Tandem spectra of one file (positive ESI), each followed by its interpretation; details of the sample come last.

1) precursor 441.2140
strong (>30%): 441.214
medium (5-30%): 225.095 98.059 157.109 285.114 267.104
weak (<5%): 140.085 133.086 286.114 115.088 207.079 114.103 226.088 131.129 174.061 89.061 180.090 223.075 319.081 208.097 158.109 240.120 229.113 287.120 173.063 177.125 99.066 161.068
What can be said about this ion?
By mass alone: 131.129 C5H15N4+, 99.066 C3H7N4+. Formula: undetermined. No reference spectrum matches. tR 182 s.

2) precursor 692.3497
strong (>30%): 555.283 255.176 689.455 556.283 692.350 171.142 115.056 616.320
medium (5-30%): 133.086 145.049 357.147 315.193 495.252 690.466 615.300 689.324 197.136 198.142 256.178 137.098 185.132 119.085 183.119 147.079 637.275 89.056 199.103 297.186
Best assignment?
Best ion formula, uncertain: C32H54NO15+. Another ion of the same compound would help confirm this. tR 313 s.

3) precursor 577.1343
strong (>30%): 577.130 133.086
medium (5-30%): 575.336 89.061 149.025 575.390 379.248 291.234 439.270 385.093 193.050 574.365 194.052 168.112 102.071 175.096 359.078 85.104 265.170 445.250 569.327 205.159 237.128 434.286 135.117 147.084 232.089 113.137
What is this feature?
Best ion formula, uncertain: C30H25O12+. tR 361 s.

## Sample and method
Organism or sample type: Homo sapiens
MS platform: maXis impact HD
Material: stool (fecal swab)
Method: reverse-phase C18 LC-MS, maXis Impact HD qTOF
Extract: 90% ethanol-water
Project: American Gut Phase 1 - Metabolomics
Accession: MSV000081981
